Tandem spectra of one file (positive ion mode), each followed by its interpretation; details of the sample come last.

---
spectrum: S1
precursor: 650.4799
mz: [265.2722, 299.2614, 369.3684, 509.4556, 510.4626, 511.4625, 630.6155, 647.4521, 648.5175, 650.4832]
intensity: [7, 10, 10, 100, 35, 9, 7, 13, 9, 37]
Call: Ion formula probably C34H69NO8P+. Class: Glycerophospholipids. Confidence 0.75. RT = 733 s

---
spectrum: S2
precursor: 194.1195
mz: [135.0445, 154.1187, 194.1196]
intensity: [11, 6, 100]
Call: Mass differences fit C3H9N to 135.0445. Ion formula probably C11H16NO2+. This scan alone may not settle the call. Confidence 0.86. RT = 714 s

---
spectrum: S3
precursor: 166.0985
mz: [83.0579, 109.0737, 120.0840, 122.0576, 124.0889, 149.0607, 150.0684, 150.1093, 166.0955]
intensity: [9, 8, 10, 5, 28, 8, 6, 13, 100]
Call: Mass differences fit C2H2O to 124.0889. The ion is C8H12N3O+. This scan alone may not settle the call. RT = 720 s

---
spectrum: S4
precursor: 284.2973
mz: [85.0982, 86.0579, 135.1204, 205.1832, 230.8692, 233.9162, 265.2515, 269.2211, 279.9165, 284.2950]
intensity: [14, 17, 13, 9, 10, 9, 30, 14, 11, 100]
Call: Ion formula probably C18H38NO+. This scan alone may not settle the call. RT = 717 s

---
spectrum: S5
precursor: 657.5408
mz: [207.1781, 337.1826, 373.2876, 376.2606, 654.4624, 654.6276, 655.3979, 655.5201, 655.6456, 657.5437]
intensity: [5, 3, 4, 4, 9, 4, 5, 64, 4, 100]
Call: Ion formula probably C40H74NaO5+. This scan alone may not settle the call. RT = 730 s

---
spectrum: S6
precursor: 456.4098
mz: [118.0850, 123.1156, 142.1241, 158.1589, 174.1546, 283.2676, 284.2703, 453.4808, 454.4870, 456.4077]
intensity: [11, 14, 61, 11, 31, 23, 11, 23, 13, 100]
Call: Ion formula probably C27H54NO4+. This scan alone may not settle the call. RT = 722 s

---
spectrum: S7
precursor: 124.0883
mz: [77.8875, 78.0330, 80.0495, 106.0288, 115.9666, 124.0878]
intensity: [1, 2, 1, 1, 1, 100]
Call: Ion formula probably C6H10N3+. This scan alone may not settle the call. RT = 744 s

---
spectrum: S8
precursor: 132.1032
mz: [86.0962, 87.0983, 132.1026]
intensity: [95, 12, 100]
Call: Ion formula probably C6H14NO2+. Class: Carboxylic acids and derivatives. Confidence 0.76. RT = 740 s.
Structure candidates for C6H13NO2 [M+H]+, most likely first: Isoleucine, CCC(C)C(N)C(=O)O (30%); none of these (70%)

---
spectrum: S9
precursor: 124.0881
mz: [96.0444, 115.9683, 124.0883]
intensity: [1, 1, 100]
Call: Ion formula probably C6H10N3+. This scan alone may not settle the call. RT = 725 s

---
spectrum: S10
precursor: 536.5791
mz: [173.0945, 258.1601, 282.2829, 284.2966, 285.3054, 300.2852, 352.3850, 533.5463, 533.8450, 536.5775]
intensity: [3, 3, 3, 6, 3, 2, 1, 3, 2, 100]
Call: Ion formula probably C36H74NO+. This scan alone may not settle the call. RT = 727 s

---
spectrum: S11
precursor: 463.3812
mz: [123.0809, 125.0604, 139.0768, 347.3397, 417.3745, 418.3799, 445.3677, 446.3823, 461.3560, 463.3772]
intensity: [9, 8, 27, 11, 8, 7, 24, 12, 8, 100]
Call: Mass differences fit H2O to 445.3677, CH2O2 to 417.3745. Ion formula probably C29H51O4+. This scan alone may not settle the call. Confidence 0.89. RT = 712 s.
Structure candidates for C29H50O4 [M+H]+, most likely first: Alpha-Tocospiro A, CC(=O)C1(O)C(C)=C(C)C(=O)C12CCC(C)(CCCC(C)CCCC(C)CCCC(C)C)O2 (11%); none of these (89%)

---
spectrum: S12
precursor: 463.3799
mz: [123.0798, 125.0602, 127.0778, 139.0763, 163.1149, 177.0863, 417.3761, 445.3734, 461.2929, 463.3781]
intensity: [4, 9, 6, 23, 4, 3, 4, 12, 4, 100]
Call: Mass differences fit CH2O2 to 417.3761. The ion is C29H51O4+. This scan alone may not settle the call. RT = 713 s

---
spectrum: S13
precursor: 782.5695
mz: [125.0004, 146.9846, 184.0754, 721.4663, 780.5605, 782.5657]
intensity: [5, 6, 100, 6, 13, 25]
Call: Fragment formulas: 184.0754 C12H10NO+, 146.9846 C4H4O4P+, 125.0004 C2H6O4P+. Ion formula probably C44H81NO8P+. Class: Glycerophospholipids. Confidence 0.70. RT = 707 s

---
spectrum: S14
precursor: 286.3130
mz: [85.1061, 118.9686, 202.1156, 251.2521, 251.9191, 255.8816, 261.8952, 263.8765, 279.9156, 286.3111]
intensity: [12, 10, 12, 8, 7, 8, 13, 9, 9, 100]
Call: Ion formula probably C18H40NO+. This scan alone may not settle the call. RT = 721 s

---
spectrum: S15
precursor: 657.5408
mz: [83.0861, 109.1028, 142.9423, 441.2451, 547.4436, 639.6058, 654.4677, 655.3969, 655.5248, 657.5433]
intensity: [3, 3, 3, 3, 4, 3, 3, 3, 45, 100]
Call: Ion formula probably C40H74NaO5+. This scan alone may not settle the call. RT = 716 s

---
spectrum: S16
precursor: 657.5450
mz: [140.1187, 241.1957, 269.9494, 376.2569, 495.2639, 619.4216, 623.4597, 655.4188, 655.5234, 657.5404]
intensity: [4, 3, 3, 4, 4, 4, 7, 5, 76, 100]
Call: Ion formula probably C40H74NaO5+. This scan alone may not settle the call. RT = 712 s

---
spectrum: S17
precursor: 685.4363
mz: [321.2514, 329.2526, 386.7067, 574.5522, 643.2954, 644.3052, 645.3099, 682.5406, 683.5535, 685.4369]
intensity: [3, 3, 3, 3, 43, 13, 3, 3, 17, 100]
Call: The ion is C42H63NaO4P+. This ion alone may not settle the call. RT = 712 s

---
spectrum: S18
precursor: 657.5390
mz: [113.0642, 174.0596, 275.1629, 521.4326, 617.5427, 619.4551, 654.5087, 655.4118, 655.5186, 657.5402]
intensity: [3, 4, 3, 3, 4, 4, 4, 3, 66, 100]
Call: Ion formula probably C40H74NaO5+. This scan alone may not settle the call. RT = 733 s

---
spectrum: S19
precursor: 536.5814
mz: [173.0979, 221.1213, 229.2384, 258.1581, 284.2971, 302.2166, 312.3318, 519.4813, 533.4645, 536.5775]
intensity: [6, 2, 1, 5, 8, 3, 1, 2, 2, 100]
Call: Ion formula probably C36H74NO+. This scan alone may not settle the call. RT = 726 s

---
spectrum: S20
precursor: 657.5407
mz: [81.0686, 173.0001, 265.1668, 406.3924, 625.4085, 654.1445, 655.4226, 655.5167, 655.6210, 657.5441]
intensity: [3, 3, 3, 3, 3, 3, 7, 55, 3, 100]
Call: Ion formula probably C40H74NaO5+. This scan alone may not settle the call. RT = 729 s

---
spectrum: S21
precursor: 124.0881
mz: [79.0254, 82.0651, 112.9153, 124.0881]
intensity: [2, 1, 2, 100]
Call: Ion formula probably C6H10N3+. This scan alone may not settle the call. RT = 728 s

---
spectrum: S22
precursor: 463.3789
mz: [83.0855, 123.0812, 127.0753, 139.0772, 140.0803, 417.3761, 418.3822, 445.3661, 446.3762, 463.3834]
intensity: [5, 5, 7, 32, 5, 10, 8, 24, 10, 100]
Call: Mass differences fit H2O to 445.3661, CH2O2 to 417.3761. The ion is C29H51O4+. This scan alone may not settle the call. Confidence 0.91. RT = 711 s

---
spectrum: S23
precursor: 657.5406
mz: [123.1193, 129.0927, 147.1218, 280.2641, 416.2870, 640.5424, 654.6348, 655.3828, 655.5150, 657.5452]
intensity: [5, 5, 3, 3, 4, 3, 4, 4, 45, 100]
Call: Ion formula probably C40H74NaO5+. This scan alone may not settle the call. RT = 719 s

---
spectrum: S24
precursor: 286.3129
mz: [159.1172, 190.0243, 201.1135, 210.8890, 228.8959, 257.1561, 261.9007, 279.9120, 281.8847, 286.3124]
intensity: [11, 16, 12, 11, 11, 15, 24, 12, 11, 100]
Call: Ion formula probably C18H40NO+. This scan alone may not settle the call. RT = 719 s

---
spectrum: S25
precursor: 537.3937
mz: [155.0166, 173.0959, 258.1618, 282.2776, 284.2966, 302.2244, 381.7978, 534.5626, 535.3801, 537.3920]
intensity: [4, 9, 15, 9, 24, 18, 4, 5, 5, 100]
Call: Ion formula probably C33H54NaO4+. This ion alone may not settle the call. RT = 719 s

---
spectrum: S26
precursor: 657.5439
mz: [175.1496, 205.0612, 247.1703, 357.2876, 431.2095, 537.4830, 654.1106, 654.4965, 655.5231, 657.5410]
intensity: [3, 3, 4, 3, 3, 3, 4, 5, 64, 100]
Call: Ion formula probably C40H74NaO5+. This scan alone may not settle the call. RT = 718 s

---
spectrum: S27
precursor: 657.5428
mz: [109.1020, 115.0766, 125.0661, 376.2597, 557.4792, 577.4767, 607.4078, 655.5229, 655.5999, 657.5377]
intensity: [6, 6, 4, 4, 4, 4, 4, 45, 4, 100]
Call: Ion formula probably C40H74NaO5+. This scan alone may not settle the call. RT = 715 s

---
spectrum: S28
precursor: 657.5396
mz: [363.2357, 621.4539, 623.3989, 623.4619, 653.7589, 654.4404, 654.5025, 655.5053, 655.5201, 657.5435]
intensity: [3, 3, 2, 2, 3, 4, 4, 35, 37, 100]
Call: Ion formula probably C40H74NaO5+. This scan alone may not settle the call. RT = 723 s

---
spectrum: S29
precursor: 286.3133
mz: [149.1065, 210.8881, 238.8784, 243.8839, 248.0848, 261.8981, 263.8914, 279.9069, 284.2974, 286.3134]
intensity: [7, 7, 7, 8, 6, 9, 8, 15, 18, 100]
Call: The ion is C18H40NO+. This scan alone may not settle the call. RT = 718 s

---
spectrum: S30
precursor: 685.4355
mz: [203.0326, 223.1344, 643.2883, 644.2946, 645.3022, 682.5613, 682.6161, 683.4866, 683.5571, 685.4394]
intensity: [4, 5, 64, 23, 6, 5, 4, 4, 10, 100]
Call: The ion is C42H63NaO4P+. This ion alone may not settle the call. RT = 710 s

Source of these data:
Source: Mus musculus
Acquired on: maXis
Study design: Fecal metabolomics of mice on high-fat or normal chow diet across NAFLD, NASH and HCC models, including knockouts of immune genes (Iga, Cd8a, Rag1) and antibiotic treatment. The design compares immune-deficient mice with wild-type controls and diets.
Treatment: high-fat diet
Strain: C57Bl/6
Genotype: Cd8a knockout
Antibiotics: none
Material: feces
Health: NASH, HCC, CD8KO
Method: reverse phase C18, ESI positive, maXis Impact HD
Time: 11 months
Extract: ethanol-water (9:1)
Dataset: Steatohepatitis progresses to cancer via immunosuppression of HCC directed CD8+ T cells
